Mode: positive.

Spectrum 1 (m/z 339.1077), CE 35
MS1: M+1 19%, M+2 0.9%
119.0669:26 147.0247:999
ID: Likely siloxane background ion. This scan alone may not settle the call. Retention time: 18.6 min.

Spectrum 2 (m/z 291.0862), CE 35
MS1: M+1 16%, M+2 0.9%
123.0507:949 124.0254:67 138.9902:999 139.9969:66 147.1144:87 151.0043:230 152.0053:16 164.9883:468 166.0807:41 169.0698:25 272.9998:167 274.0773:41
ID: Best ion formula, uncertain: C15H15O6+. This scan alone may not settle the call. Some main peaks are unassigned, so the spectrum may be mixed. Retention time: 19.1 min.

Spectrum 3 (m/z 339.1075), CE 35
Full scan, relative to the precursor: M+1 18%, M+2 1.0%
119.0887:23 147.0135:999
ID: Likely siloxane background ion. This scan alone may not settle the call. Retention time: 18.5 min.

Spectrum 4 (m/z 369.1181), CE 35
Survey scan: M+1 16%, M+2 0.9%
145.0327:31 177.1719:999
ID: Best ion formula, uncertain: C17H21O9+. This scan alone may not settle the call. Some main peaks are unassigned, so the spectrum may be mixed. Retention time: 19.1 min.

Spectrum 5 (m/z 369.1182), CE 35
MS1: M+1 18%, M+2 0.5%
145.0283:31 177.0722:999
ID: Best ion formula, uncertain: C17H21O9+. This scan alone may not settle the call. Some main peaks are unassigned, so the spectrum may be mixed. Retention time: 19.3 min.

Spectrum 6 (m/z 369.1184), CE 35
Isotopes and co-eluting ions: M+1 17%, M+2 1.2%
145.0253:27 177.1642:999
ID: Best ion formula, uncertain: C17H21O9+. This scan alone may not settle the call. Retention time: 19.2 min.

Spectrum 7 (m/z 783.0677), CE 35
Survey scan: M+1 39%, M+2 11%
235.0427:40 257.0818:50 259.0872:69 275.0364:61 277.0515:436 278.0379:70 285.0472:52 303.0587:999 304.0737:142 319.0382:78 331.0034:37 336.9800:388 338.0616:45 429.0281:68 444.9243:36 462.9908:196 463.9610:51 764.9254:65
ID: Best ion formula, uncertain: C34H23O22+. This scan alone may not settle the call. Retention time: 19.4 min.
Peaks:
- 277.0515 C17H9O4+
- 257.0818 C15H13O4+

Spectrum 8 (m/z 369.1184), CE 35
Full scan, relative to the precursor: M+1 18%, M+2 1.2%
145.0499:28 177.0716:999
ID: Best ion formula, uncertain: C17H21O9+. This scan alone may not settle the call. Retention time: 19.2 min.
Peaks:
- 177.0716 C14H9+

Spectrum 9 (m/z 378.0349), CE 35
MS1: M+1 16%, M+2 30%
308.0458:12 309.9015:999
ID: Likely inorganic or metal-containing ion. This scan alone may not settle the call. Retention time: 19.6 min.

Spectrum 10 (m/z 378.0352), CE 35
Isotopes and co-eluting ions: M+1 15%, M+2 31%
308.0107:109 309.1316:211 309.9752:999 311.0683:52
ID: Likely inorganic or metal-containing ion. This scan alone may not settle the call. Retention time: 18.5 min.

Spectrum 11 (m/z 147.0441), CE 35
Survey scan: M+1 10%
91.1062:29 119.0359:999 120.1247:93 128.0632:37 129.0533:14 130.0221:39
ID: Best ion formula, uncertain: C9H7O2+. This scan alone may not settle the call. Some main peaks are unassigned, so the spectrum may be mixed. Retention time: 18.5 min.

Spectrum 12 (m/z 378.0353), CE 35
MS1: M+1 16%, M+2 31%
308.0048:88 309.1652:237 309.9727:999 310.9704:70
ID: Likely inorganic or metal-containing ion. Retention time: 19.3 min.

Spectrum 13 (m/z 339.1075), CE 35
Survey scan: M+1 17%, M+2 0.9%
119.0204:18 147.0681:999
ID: Likely siloxane background ion. This scan alone may not settle the call. Retention time: 18.6 min.

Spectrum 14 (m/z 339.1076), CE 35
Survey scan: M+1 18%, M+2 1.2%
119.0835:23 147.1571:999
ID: Likely siloxane background ion. This scan alone may not settle the call. Retention time: 18.5 min.

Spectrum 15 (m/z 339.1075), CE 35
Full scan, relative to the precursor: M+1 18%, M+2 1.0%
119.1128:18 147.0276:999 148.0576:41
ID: Likely siloxane background ion. This scan alone may not settle the call. Retention time: 18.5 min.

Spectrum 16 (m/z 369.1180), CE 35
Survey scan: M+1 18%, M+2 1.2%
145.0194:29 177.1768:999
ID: Best ion formula, uncertain: C17H21O9+. This scan alone may not settle the call. Some main peaks are unassigned, so the spectrum may be mixed. Retention time: 19.2 min.

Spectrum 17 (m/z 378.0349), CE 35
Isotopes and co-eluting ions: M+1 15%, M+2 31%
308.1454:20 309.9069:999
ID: Likely inorganic or metal-containing ion. This scan alone may not settle the call. Retention time: 19.5 min.

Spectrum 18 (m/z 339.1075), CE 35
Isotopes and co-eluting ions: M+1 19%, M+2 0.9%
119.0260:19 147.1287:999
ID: Likely siloxane background ion. This scan alone may not settle the call. Retention time: 18.5 min.

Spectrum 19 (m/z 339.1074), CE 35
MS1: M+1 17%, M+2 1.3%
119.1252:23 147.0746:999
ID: Likely siloxane background ion. This scan alone may not settle the call. Retention time: 18.6 min.

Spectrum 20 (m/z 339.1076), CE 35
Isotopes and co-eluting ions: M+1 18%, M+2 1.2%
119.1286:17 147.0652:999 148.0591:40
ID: Likely siloxane background ion. This scan alone may not settle the call. Retention time: 18.6 min.

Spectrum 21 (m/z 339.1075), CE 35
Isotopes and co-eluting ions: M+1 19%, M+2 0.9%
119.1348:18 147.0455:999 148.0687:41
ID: Likely siloxane background ion. This scan alone may not settle the call. Retention time: 18.5 min.

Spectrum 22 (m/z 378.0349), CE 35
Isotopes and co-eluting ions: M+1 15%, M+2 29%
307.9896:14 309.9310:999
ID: Likely inorganic or metal-containing ion. This scan alone may not settle the call. Retention time: 19.1 min.

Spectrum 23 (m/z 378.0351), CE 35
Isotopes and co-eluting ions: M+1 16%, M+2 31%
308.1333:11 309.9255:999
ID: Likely inorganic or metal-containing ion. This scan alone may not settle the call. Retention time: 19.4 min.

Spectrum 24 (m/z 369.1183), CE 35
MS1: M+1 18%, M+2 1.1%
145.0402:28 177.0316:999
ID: Best ion formula, uncertain: C17H21O9+. This scan alone may not settle the call. Some main peaks are unassigned, so the spectrum may be mixed. Retention time: 19.2 min.

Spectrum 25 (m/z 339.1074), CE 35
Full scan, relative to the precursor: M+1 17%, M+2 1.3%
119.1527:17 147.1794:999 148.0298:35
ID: Likely siloxane background ion. This scan alone may not settle the call. Retention time: 18.6 min.

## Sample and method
Listed for the study as a whole: Jatropha curcas, blank sample
Acquired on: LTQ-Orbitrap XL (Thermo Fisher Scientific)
Sample: organism: Jatropha curcas; tissue: fruit; isolate: KDRI2022_SE15_JC0004; dev stage: stage 4
Study: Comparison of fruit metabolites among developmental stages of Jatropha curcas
